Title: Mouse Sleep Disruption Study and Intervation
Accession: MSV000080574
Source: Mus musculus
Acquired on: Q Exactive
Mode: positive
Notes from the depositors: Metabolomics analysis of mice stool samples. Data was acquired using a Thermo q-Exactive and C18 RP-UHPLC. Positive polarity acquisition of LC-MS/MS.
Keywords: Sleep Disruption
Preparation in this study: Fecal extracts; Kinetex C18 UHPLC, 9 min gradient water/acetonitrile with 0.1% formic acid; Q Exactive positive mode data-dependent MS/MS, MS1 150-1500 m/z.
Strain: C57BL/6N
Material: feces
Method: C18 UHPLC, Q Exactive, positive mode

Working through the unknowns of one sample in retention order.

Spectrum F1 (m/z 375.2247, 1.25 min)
major (30-100%):
86.0965 [C5H12N+],72.0811 [C4H10N+],199.1802 [C11H23N2O+ loss of C5H8N2O5]
moderate (10-30%):
70.0654 [C4H8N+],143.1181 [C7H15N2O+],132.1018 [C6H14NO2+],179.0337 [C9H7O4+ loss of C7H24N4O2]
minor (0-10%):
227.1759 [C12H23N2O2+ loss of C4H8N2O4],171.1126 [C8H15N2O2+],102.0548 [C4H8NO2+],74.0603 [C3H8NO+],136.0755 [C8H10NO+],159.0763 [C6H11N2O3+],200.1832,84.0809 [C5H10N+],141.0659 [C6H9N2O2+],189.1237 [C8H17N2O3+ loss of C8H14N2O3],205.1187 [C8H17N2O4+ loss of C8H14N2O2]
Result: Tentative composition C16H31N4O6+. A better scan would help confirm this.

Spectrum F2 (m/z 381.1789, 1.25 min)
major (30-100%):
120.0807,86.0965 [C5H12N+],72.0810 [C4H10N+],70.0654 [C4H8N+],74.0601 [C3H8NO+],110.0715 [C5H8N3+],173.1277 [C8H17N2O2+]
moderate (10-30%):
216.0978 [C8H14N3O4+ loss of C9H11NO2],84.0808 [C5H10N+],156.0769 [C6H10N3O2+],166.0863 [C9H12NO2+],219.1504 [C13H19N2O+ loss of C4H6N2O5],84.0444 [C4H6NO+],129.1023 [C6H13N2O+],136.0757 [C8H10NO+],177.1026 [C10H13N2O+],130.0867 [C6H12NO2+]
minor (0-10%):
188.1020 [C7H14N3O3+ loss of C10H11NO3]
Result: [M+H]+ of C17H24N4O6; a weak lead is Asn-Thr-Phe, CC(O)C(NC(=O)C(N)CC(N)=O)C(=O)NC(Cc1ccccc1)C(=O)O or something close to it. A better scan would help confirm this.
Candidates for C17H24N4O6 [M+H]+, with the chance of each: Asn-Thr-Phe, CC(O)C(NC(=O)C(N)CC(N)=O)C(=O)NC(Cc1ccccc1)C(=O)O 52%; not listed 48%

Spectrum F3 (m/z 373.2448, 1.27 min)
major (30-100%):
86.0965 [C5H12N+],147.0764 [C5H11N2O3+],199.1803 [C11H23N2O+ loss of C6H10N2O4]
moderate (10-30%):
130.0499 [C5H8NO3+],72.0811 [C4H10N+],227.1755 [C12H23N2O2+ loss of C5H10N2O3],70.0654 [C4H8N+]
minor (0-10%):
84.0445 [C4H6NO+],260.1600 [C11H22N3O4+ loss of C6H11NO],101.0712 [C4H9N2O+],261.1438 [C11H21N2O5+ loss of C6H12N2],104.0528
Result: [M+H]+ of C17H32N4O5; a weak lead is Ile-Ile-Gln, CCC(C)C(N)C(=O)NC(C(=O)NC(CCC(N)=O)C(=O)O)C(C)CC or something close to it. Class: Polypeptides.
Candidates for C17H32N4O5 [M+H]+, with the chance of each: Ile-Ile-Gln, CCC(C)C(N)C(=O)NC(C(=O)NC(CCC(N)=O)C(=O)O)C(C)CC 12%; Ile-Leu-Gln, CCC(C)C(N)C(=O)NC(CC(C)C)C(=O)NC(CCC(N)=O)C(=O)O 4%; Leu-Leu-Gln, CC(C)CC(N)C(=O)NC(CC(C)C)C(=O)NC(CCC(N)=O)C(=O)O 3%; not listed 81%

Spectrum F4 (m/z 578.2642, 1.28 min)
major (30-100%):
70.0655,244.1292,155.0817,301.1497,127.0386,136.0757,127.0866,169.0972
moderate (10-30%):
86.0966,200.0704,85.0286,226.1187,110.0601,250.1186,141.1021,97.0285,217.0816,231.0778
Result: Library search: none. No confident formula. By mass alone: 86.0966 C5H12N+, 85.0286 C4H5O2+, 70.0655 C4H8N+. Possible markers: 86.0966 (leucine or isoleucine immonium), 70.0655 (proline immonium).

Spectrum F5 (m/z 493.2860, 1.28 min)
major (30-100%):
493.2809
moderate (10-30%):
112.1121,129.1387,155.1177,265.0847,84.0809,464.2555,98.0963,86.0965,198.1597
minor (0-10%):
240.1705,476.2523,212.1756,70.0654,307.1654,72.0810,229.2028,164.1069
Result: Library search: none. No confident formula. By mass alone: 129.1387 C7H17N2+, 112.1121 C7H14N+, 98.0963 C6H12N+, 86.0965 C5H12N+, 84.0809 C5H10N+, 72.0810 C4H10N+, 70.0654 C4H8N+. Possible markers: 86.0965 (leucine or isoleucine immonium), 84.0809 (lysine or pipecolate immonium), 70.0654 (proline immonium).

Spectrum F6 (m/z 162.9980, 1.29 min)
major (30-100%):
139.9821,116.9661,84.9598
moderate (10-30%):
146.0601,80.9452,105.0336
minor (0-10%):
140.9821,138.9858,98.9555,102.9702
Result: Likely inorganic or metal-containing ion. A better scan would help confirm this.

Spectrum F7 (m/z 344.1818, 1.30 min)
major (30-100%):
70.0655 [C4H8N+],86.0965 [C5H12N+],185.0921 [C8H13N2O3+ loss of C7H13NO3],72.0810 [C4H10N+],229.1546 [C11H21N2O3+ loss of C4H5NO3]
moderate (10-30%):
159.1128 [C7H15N2O2+ loss of C8H11NO4],213.0871 [C9H13N2O4+ loss of C6H13NO2],200.1402 [C9H18N3O2+ loss of C6H8O4],163.0755 [C10H11O2+ loss of C5H15N3O4],228.1352 [C10H18N3O3+ loss of C5H8O3],116.0704 [C5H10NO2+],105.0335 [C7H5O+],88.0394 [C3H6NO2+]
minor (0-10%):
129.1022 [C6H13N2O+],309.1441 [C15H21N2O5+ loss of H2O + NH3],344.1826 [C15H26N3O6+ precursor],132.1019 [C6H14NO2+],309.1806
Result: [M+H]+ of C15H25N3O6; a weak lead is Asp-Pro-Ile, CCC(C)C(NC(=O)C1CCCN1C(=O)C(N)CC(=O)O)C(=O)O or something close to it.
Candidates for C15H25N3O6 [M+H]+, with the chance of each: Asp-Pro-Ile, CCC(C)C(NC(=O)C1CCCN1C(=O)C(N)CC(=O)O)C(=O)O 24%; Asp-Pro-Leu, CC(C)CC(NC(=O)C1CCCN1C(=O)C(N)CC(=O)O)C(=O)O 16%; not listed 60%

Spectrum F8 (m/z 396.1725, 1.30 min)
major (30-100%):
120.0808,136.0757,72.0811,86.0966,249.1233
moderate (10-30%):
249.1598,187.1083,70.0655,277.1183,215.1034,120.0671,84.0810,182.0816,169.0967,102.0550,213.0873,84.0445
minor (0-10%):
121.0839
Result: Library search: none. No confident formula. By mass alone: 102.0550 C4H8NO2+, 86.0966 C5H12N+, 84.0810 C5H10N+, 84.0445 C4H6NO+, 72.0811 C4H10N+, 70.0655 C4H8N+. Possible markers: 86.0966 (leucine or isoleucine immonium), 70.0655 (proline immonium).

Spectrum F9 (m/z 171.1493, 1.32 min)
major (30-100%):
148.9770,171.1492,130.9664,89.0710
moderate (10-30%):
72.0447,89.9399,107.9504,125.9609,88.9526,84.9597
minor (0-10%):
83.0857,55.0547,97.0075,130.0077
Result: Tentative composition C9H19N2O+. Some main peaks are unassigned, so the spectrum may be mixed.

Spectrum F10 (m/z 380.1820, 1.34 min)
major (30-100%):
120.0808,72.0811 [C4H10N+],219.1494 [C13H19N2O+ loss of C5H7NO5]
moderate (10-30%):
86.0965 [C5H12N+],247.1441 [C14H19N2O2+ loss of C4H7NO4]
minor (0-10%):
70.0654 [C4H8N+],281.1128 [C13H17N2O5+ loss of C5H9NO],74.0603 [C3H8NO+],121.0844,220.1531,129.1019 [C6H13N2O+],110.0713 [C5H8N3+],84.0445 [C4H6NO+]
Result: [M+H]+ of C18H25N3O6; a weak lead is Val-Phe-Asp, CC(C)C(N)C(=O)NC(Cc1ccccc1)C(=O)NC(CC(=O)O)C(=O)O or something close to it. Class: Polypeptides.
Candidates for C18H25N3O6 [M+H]+, with the chance of each: Val-Phe-Asp, CC(C)C(N)C(=O)NC(Cc1ccccc1)C(=O)NC(CC(=O)O)C(=O)O 62%; not listed 38%

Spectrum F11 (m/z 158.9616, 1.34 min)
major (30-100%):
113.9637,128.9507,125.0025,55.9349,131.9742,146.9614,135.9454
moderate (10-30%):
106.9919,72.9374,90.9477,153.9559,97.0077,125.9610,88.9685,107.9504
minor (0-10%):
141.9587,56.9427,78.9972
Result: Likely inorganic or metal-containing ion.

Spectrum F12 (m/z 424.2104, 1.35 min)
major (30-100%):
136.0758 [C8H10NO+],86.0965 [C5H12N+],120.0807,249.1592 [C14H21N2O2+ loss of C6H9NO5],104.0529,72.0811 [C4H10N+]
moderate (10-30%):
70.0655 [C4H8N+],129.1019 [C6H13N2O+],389.1720 [C20H25N2O6+ loss of H2O + NH3],341.1534,424.2156,110.0712 [C5H8N3+],84.0809 [C5H10N+],148.0601 [C5H10NO4+],84.0444 [C4H6NO+]
minor (0-10%):
102.0548 [C4H8NO2+],164.1068 [C10H14NO+],130.0501 [C5H8NO3+]
Result: Tentative composition C20H30N3O7+. A better scan would help confirm this.
Candidates for C20H29N3O7 [M+H]+, with the chance of each: Ile-Tyr-Glu, CCC(C)C(N)C(=O)NC(Cc1ccc(O)cc1)C(=O)NC(CCC(=O)O)C(=O)O 27%; Leu-Tyr-Glu, CC(C)CC(N)C(=O)NC(Cc1ccc(O)cc1)C(=O)NC(CCC(=O)O)C(=O)O 5%; not listed 68%

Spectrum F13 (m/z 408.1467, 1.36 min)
major (30-100%):
179.0338 [C9H7O4+],120.0807,72.0811 [C4H10N+],70.0654 [C4H8N+],86.0966 [C5H12N+],151.0390 [C8H7O3+],178.0499 [C9H8NO3+],182.0448 [C8H8NO4+]
moderate (10-30%):
358.1103,238.0699,196.0607 [C9H10NO4+],136.0756 [C8H10NO+],115.0502,246.1234,84.0445 [C4H6NO+],187.0869,150.0548 [C8H8NO2+],110.0713
Result: Tentative composition C16H26NO11+. A better scan would help confirm this.

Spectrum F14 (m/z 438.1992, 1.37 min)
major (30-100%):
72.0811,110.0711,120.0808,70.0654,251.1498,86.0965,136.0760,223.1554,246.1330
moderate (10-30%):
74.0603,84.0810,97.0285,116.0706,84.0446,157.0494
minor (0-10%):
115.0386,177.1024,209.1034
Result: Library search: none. No confident formula. By mass alone: 136.0760 C8H10NO+, 116.0706 C5H10NO2+, 115.0386 C5H7O3+, 86.0965 C5H12N+, 84.0810 C5H10N+, 84.0446 C4H6NO+, 74.0603 C3H8NO+, 72.0811 C4H10N+, 70.0654 C4H8N+. Possible markers: 136.0760 (tyrosine immonium), 86.0965 (leucine or isoleucine immonium), 84.0810 (lysine or pipecolate immonium).

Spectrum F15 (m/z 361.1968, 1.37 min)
major (30-100%):
86.0965 [C5H12N+],200.1280 [C10H18NO3+ loss of C6H11NO4],307.1646 [C16H23N2O4+ loss of 3 H2O]
moderate (10-30%):
199.1804 [C11H23N2O+ loss of C5H6O6],325.1756 [C16H25N2O5+ loss of 2 H2O],343.1865 [C16H27N2O6+ loss of H2O],218.1390 [C10H20NO4+ loss of C6H9NO3],164.1070 [C10H14NO+ loss of C6H15NO6],116.0707 [C5H10NO2+],201.1315,227.1757 [C12H23N2O2+ loss of C4H6O5]
minor (0-10%):
182.1176 [C10H16NO2+ loss of C6H13NO5],308.1672,247.1290 [C10H19N2O5+ loss of C6H10O2],230.0427,229.1550 [C11H21N2O3+ loss of C5H8O4],87.0998,326.1780
Result: Likely formula C16H28N2O7 ([M+H]+, ion C16H29N2O7+). Class: Carboxylic acids and derivatives.

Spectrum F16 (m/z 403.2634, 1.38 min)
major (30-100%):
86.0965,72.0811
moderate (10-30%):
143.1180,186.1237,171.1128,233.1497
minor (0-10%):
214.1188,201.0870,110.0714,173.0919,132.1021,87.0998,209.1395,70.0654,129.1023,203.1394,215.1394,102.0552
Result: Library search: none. No confident formula. By mass alone: 173.0919 C7H13N2O3+, 132.1021 C6H14NO2+, 86.0965 C5H12N+, 72.0811 C4H10N+, 70.0654 C4H8N+. Possible markers: 86.0965 (leucine or isoleucine immonium).

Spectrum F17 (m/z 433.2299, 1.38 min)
major (30-100%):
72.0811 [C4H10N+],86.0966 [C5H12N+]
moderate (10-30%):
70.0655 [C4H8N+],217.0815 [C8H13N2O5+],74.0603 [C3H8NO+],173.1286 [C8H17N2O2+],132.1017 [C6H14NO2+],233.1494 [C10H21N2O4+],102.0550 [C4H8NO2+],110.0711 [C5H8N3+],203.1032 [C8H15N2O4+],243.1344 [C11H19N2O4+ loss of C7H14N2O4],231.0974 [C9H15N2O5+],84.0444 [C4H6NO+],263.1744 [C15H23N2O2+ loss of C3H10N2O6],201.1232 [C9H17N2O3+],217.1546 [C10H21N2O3+],201.0868 [C8H13N2O4+]
Result: Likely formula C18H32N4O8 ([M+H]+, ion C18H33N4O8+). Class: Polypeptides.

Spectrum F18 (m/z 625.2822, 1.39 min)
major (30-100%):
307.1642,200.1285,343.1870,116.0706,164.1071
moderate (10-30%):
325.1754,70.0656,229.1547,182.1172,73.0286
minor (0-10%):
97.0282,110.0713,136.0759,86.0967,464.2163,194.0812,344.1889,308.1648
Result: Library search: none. No confident formula. By mass alone: 116.0706 C5H10NO2+, 86.0967 C5H12N+, 73.0286 C3H5O2+, 70.0656 C4H8N+. Possible markers: 70.0656 (proline immonium).

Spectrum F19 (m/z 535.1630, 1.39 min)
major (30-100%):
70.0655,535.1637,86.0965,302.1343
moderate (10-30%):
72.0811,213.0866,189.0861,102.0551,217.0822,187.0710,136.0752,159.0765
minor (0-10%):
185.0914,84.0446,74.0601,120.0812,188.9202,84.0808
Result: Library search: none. Formula candidates: C33H24N2NaO4+ 0.22. By mass alone: 102.0551 C4H8NO2+, 86.0965 C5H12N+, 84.0808 C5H10N+, 84.0446 C4H6NO+, 74.0601 C3H8NO+, 72.0811 C4H10N+, 70.0655 C4H8N+. Possible markers: 86.0965 (leucine or isoleucine immonium), 70.0655 (proline immonium).

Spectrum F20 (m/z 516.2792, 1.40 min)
major (30-100%):
72.0811 [C4H10N+],86.0965 [C5H12N+],229.0937 [C8H13N4O4+],70.0655 [C4H8N+],271.1398,328.1618 [C13H22N5O5+ loss of C8H16N2O3],87.0553 [C3H7N2O+],172.0714 [C6H10N3O3+]
moderate (10-30%):
187.1073 [C8H15N2O3+],246.1443 [C10H20N3O4+],212.0661 [C8H10N3O4+],217.1185,215.1395 [C10H19N2O3+],184.0715 [C7H10N3O3+]
minor (0-10%):
74.0603 [C3H8NO+],144.0772 [C5H10N3O2+],130.0651 [C9H8N+],133.0605 [C4H9N2O3+]
Result: Likely formula C21H37N7O8 ([M+H]+, ion C21H38N7O8+). A better scan would help confirm this.

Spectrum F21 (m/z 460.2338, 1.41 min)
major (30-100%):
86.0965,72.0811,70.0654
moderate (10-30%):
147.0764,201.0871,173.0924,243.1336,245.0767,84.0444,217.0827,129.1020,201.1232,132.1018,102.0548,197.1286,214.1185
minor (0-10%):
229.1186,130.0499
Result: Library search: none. No confident formula. By mass alone: 147.0764 C5H11N2O3+, 130.0499 C5H8NO3+, 102.0548 C4H8NO2+, 86.0965 C5H12N+, 84.0444 C4H6NO+, 72.0811 C4H10N+, 70.0654 C4H8N+. Possible markers: 86.0965 (leucine or isoleucine immonium), 84.0444 (glutamate or glutamine fragment), 70.0654 (proline immonium).

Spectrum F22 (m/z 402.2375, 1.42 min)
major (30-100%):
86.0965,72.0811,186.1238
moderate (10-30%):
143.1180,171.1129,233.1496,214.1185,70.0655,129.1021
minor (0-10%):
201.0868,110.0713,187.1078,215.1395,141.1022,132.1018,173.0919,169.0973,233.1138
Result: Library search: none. Formula candidates: C22H32N3O4+ 0.22. By mass alone: 173.0919 C7H13N2O3+, 86.0965 C5H12N+, 72.0811 C4H10N+, 70.0655 C4H8N+. Possible markers: 86.0965 (leucine or isoleucine immonium).

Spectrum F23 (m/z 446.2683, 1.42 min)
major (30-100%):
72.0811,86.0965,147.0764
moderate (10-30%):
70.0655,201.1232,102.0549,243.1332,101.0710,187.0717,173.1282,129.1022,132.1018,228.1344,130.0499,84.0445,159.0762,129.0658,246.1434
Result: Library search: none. No confident formula. By mass alone: 159.0762 C6H11N2O3+, 147.0764 C5H11N2O3+, 130.0499 C5H8NO3+, 129.0658 C5H9N2O2+, 102.0549 C4H8NO2+, 101.0710 C4H9N2O+, 86.0965 C5H12N+, 84.0445 C4H6NO+, 72.0811 C4H10N+, 70.0655 C4H8N+. Possible markers: 86.0965 (leucine or isoleucine immonium), 70.0655 (proline immonium).

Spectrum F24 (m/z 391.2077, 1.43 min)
major (30-100%):
149.0234 [C8H5O3+],307.1645 [C16H23N2O4+ loss of CH8O4],355.1866 [C17H27N2O6+ loss of 2 H2O],230.1389 [C11H20NO4+ loss of C6H11NO4],86.0965 [C5H12N+],116.0705 [C5H10NO2+]
moderate (10-30%):
164.1071 [C10H14NO+],356.1899,229.1548 [C11H21N2O3+ loss of C6H10O5],308.1675,373.1971 [C17H29N2O7+ loss of H2O],71.0859 [C5H11+],70.0655 [C4H8N+],57.0704 [C4H9+],212.1281 [C11H18NO3+ loss of C6H13NO5],167.0339 [C8H7O4+],217.1369,72.0811 [C4H10N+]
Result: Likely formula C17H30N2O8 ([M+H]+, ion C17H31N2O8+). Class: Carboxylic acids and derivatives. A better scan would help confirm this.
Candidates for C17H30N2O8 [M+H]+, with the chance of each: CC(C)CC(NCC(=O)C(O)C(O)C(O)CO)C(=O)N1CCCC1C(=O)O (in silico) 13%; not listed 87%

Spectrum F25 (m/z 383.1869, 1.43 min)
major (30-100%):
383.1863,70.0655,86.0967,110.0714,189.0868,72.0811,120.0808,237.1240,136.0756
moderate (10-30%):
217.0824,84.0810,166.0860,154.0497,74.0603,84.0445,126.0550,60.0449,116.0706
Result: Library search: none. No confident formula. By mass alone: 116.0706 C5H10NO2+, 86.0967 C5H12N+, 84.0810 C5H10N+, 84.0445 C4H6NO+, 74.0603 C3H8NO+, 72.0811 C4H10N+, 70.0655 C4H8N+, 60.0449 C2H6NO+. Possible markers: 86.0967 (leucine or isoleucine immonium), 84.0810 (lysine or pipecolate immonium), 84.0445 (glutamate or glutamine fragment).
